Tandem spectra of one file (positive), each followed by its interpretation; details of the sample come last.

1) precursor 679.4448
184.073 (16%)  439.202 (22%) [C26H32O4P+]  455.196 (12%) [C26H32O5P+]  493.249 (9%) [C30H38O4P+]  495.264 (26%) [C30H40O4P+]  511.259 (100%) [C30H40O5P+]  549.311 (9%) [C34H46O4P+]  551.326 (8%) [C34H48O4P+]  567.322 (58%) [C34H48O5P+]  623.385 (13%) [C38H56O5P+]
Interpretation: Best ion formula, uncertain: C42H64O5P+. Estimated probability 0.53. RT = 48.8 min.
Possible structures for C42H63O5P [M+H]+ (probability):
- CC(C)(C)c1ccc(OP(=O)(Oc2ccc(C(C)(C)C)cc2C(C)(C)C)Oc2ccc(C(C)(C)CO)cc2C(C)(C)C)c(C(C)(C)C)c1 (in silico), p=0.14
- something else, p=0.86

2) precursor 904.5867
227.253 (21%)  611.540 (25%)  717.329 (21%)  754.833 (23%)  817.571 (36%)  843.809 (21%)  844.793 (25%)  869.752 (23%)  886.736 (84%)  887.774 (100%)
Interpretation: Best ion formula, uncertain: C47H87NO13P+. A better scan would help confirm this. Much of the strong signal is not assigned to this ion. RT = 48.8 min

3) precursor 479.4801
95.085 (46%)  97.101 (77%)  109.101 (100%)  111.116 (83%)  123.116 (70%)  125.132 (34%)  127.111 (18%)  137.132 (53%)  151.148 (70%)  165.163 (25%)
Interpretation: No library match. No formula scored well. Low-mass fragments fit 165.163 C12H21+, 151.148 C11H19+, 137.132 C10H17+, 127.111 C8H15O+, 125.132 C9H17+, 123.116 C9H15+, 111.116 C8H15+, 109.101 C8H13+, 97.101 C7H13+, 95.085 C7H11+. RT = 49.0 min

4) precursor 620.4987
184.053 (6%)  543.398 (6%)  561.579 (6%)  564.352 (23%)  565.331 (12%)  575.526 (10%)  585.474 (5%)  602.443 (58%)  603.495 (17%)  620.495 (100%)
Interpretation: Composition C34H71NO6P+; not identified further. A better scan would help confirm this. RT = 49.3 min

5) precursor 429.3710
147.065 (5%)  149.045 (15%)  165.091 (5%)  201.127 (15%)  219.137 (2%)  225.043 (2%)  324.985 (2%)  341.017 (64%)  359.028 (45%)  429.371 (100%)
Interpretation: Likely siloxane background ion. Estimated probability 0.95. RT = 49.4 min

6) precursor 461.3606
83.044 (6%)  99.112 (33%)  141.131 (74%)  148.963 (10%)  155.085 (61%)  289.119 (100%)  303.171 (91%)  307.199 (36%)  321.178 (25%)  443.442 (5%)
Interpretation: Best ion formula, uncertain: C29H49O4+. A better scan would help confirm this. Much of the strong signal is not assigned to this ion. RT = 49.6 min

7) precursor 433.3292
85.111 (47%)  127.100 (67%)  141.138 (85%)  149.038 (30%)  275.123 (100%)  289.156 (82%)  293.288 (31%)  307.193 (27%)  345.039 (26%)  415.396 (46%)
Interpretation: Best ion formula, uncertain: C27H45O4+. A better scan would help confirm this. RT = 49.7 min

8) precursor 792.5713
184.006 (17%)  227.161 (3%)  605.607 (13%)  606.735 (22%)  607.604 (100%) [C40H79O3+]  612.720 (1%)  651.595 (8%)  774.656 (6%)  775.664 (2%)  783.888 (2%)
Interpretation: Best ion formula, uncertain: C42H83NO10P+. Estimated probability 0.60. RT = 49.8 min

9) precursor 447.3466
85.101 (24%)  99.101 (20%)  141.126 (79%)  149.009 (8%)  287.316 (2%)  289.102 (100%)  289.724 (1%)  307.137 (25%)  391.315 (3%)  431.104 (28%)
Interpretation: Best ion formula, uncertain: C28H47O4+. A better scan would help confirm this. Much of the strong signal is not assigned to this ion. RT = 49.9 min

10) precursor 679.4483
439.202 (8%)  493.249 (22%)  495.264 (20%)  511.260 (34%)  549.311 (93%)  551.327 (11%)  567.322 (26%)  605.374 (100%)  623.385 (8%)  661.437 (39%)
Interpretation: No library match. Ranked ion formulas (unconfirmed): C49H59O2+ 0.48. Neutral losses: H2O to 661.437. RT = 49.9 min

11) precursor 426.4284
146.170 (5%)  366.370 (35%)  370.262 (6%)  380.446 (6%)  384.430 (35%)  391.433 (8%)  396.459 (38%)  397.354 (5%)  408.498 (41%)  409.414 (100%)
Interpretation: Best ion formula, uncertain: C27H56NO2+. Much of the strong signal is not assigned to this ion. RT = 50.0 min

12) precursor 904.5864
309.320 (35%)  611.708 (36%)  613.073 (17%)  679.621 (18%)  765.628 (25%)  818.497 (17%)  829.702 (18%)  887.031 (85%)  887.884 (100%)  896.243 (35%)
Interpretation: Best ion formula, uncertain: C47H87NO13P+. Much of the strong signal is not assigned to this ion. RT = 50.0 min

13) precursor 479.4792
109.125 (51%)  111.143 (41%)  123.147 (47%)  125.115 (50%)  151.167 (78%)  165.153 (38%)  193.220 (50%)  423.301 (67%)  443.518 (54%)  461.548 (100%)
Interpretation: Best ion formula, uncertain: C32H63O2+. A better scan would help confirm this. Much of the strong signal is not assigned to this ion. RT = 50.0 min

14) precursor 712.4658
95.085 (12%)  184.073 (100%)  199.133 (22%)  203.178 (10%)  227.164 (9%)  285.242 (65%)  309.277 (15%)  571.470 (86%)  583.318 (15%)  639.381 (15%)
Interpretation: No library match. Ranked ion formulas (unconfirmed): C42H67NO6P+ 0.09. Low-mass fragments fit 95.085 C7H11+. RT = 50.1 min

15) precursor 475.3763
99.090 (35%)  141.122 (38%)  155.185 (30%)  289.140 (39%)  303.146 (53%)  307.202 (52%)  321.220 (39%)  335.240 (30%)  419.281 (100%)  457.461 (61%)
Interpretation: Best ion formula, uncertain: C30H51O4+. A better scan would help confirm this. Much of the strong signal is not assigned to this ion. RT = 50.3 min

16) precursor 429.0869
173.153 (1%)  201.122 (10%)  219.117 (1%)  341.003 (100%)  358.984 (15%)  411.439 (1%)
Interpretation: Likely siloxane background ion. A better scan would help confirm this. Estimated probability 0.93. RT = 50.5 min

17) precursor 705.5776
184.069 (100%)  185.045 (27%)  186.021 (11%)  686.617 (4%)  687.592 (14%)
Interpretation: Best ion formula, uncertain: C40H82O7P+. A better scan would help confirm this. RT = 50.6 min

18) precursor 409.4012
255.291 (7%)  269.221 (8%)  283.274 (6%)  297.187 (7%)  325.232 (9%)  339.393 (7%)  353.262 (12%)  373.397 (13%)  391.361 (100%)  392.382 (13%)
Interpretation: Composition C27H53O2+; not identified further. A better scan would help confirm this. Much of the strong signal is not assigned to this ion. RT = 50.7 min

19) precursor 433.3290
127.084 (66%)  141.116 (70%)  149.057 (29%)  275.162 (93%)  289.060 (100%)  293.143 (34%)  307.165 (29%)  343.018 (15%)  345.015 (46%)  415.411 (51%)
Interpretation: Best ion formula, uncertain: C27H45O4+. Much of the strong signal is not assigned to this ion. RT = 50.8 min

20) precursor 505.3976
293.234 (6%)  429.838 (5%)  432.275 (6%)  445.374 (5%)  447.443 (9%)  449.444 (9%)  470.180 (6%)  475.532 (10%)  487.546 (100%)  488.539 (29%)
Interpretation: Best ion formula, uncertain: C30H53N2O4+. A better scan would help confirm this. RT = 50.9 min

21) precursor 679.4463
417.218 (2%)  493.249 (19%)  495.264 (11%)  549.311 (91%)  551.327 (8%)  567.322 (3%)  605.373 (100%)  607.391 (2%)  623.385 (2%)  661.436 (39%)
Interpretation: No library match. Ranked ion formulas (unconfirmed): C49H59O2+ 0.39; C42H64O5P+ 0.27; C32H63N4O11+ 0.10. Neutral losses: H2O to 661.436. RT = 51.0 min

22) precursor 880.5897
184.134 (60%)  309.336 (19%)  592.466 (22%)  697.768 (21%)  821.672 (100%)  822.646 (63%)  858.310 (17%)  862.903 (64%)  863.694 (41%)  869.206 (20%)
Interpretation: Best ion formula, uncertain: C45H87NO13P+. A better scan would help confirm this. Much of the strong signal is not assigned to this ion. RT = 51.1 min

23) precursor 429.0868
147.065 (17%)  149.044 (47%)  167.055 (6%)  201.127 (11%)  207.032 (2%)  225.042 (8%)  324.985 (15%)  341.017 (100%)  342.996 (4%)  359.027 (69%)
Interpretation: Likely siloxane background ion. Estimated probability 0.95. RT = 51.5 min

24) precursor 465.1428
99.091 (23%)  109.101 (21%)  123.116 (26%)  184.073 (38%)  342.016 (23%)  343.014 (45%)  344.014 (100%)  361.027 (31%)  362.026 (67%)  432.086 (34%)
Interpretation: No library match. No formula scored well. Low-mass fragments fit 123.116 C9H15+, 109.101 C8H13+, 99.091 C5H11N2+. RT = 51.5 min

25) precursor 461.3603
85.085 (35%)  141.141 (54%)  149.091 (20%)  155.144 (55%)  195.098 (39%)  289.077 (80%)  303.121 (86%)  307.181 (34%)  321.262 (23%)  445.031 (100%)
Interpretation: Best ion formula, uncertain: C29H49O4+. A better scan would help confirm this. Much of the strong signal is not assigned to this ion. RT = 51.8 min

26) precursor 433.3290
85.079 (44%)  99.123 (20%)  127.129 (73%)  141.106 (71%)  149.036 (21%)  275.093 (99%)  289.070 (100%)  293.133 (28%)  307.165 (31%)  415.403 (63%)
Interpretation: Composition C27H45O4+; not identified further. A better scan would help confirm this. Much of the strong signal is not assigned to this ion. RT = 51.9 min

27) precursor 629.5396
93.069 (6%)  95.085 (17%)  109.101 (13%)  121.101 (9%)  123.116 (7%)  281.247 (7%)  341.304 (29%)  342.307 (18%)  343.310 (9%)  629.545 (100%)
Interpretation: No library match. No formula scored well. Low-mass fragments fit 123.116 C9H15+, 121.101 C9H13+, 109.101 C8H13+, 95.085 C7H11+, 93.069 C7H9+. RT = 51.9 min

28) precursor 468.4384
102.091 (2%)  123.116 (3%)  184.073 (3%)  184.169 (2%)  311.293 (22%) [C20H39O2+]  328.320 (22%) [C20H42NO2+]  368.351 (99%) [C23H46NO2+]  394.366 (1%)  412.377 (4%)  468.439 (100%) [precursor]
Interpretation: Likely CCCCCCCCCCCCCCCCCC(=O)OCCN1C(C)(C)CC(O)CC1(C)C or a close isomer (C29H57NO3, [M+H]+). Class: Fatty Acyls. Estimated probability 0.74. RT = 51.9 min.
Possible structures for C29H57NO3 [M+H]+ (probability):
- CCCCCCCCCCCCCCCCCC(=O)OCCN1C(C)(C)CC(O)CC1(C)C, p=0.74
- something else, p=0.26

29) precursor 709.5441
184.084 (100%)  185.069 (38%) [C11H9N2O+]  186.082 (27%)  187.131 (4%)  653.447 (3%)  691.631 (2%)
Interpretation: Best ion formula, uncertain: C37H78N2O8P+. Estimated probability 0.69. RT = 52.0 min

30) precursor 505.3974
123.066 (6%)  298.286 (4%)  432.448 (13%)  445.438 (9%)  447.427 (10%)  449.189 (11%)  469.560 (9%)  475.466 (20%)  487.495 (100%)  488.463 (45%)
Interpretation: Best ion formula, uncertain: C30H53N2O4+. A better scan would help confirm this. RT = 52.1 min

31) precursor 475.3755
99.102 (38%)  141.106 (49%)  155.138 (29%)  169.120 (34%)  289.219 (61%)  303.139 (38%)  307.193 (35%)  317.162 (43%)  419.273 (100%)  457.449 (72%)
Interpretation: Best ion formula, uncertain: C30H51O4+. A better scan would help confirm this. Much of the strong signal is not assigned to this ion. RT = 52.2 min

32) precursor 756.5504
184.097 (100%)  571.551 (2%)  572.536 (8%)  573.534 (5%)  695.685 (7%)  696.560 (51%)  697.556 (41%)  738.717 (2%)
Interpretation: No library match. Ranked ion formulas (unconfirmed): C40H80NNaO8P+ 0.14. RT = 52.7 min

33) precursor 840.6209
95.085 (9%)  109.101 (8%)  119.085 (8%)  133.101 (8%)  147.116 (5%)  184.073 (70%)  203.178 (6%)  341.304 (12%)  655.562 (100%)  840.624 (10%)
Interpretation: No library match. No formula scored well. Low-mass fragments fit 133.101 C10H13+, 119.085 C9H11+, 109.101 C8H13+, 95.085 C7H11+. RT = 52.8 min

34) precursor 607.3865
95.085 (2%)  109.101 (2%)  383.139 (1%)  439.202 (14%) [C26H32O4P+]  495.264 (100%) [C30H40O4P+]  551.327 (34%) [C34H48O4P+]  607.389 (5%) [precursor]
Interpretation: Likely formula C38H55O4P ([M+H]+, ion C38H56O4P+). Estimated probability 0.87. RT = 52.8 min.
Possible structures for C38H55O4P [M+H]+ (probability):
- CC(C)(C)c1ccc(OP(=O)(Oc2ccc(C(C)(C)C)cc2C(C)(C)C)Oc2ccc(C(C)(C)C)cc2C(C)(C)C)cc1 (in silico), p=0.16
- (2-tert-butylphenyl) bis(2,4-ditert-butylphenyl) phosphate, CC(C)(C)c1ccc(OP(=O)(Oc2ccccc2C(C)(C)C)Oc2ccc(C(C)(C)C)cc2C(C)(C)C)c(C(C)(C)C)c1, p=0.04
- something else, p=0.80

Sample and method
Species: Homo sapiens
MS platform: LTQ Orbitrap Velos
Time: 12 h
Extract: MPLEx chloroform phase (lipids)
Treatment: icMERS-CoV infection
Method: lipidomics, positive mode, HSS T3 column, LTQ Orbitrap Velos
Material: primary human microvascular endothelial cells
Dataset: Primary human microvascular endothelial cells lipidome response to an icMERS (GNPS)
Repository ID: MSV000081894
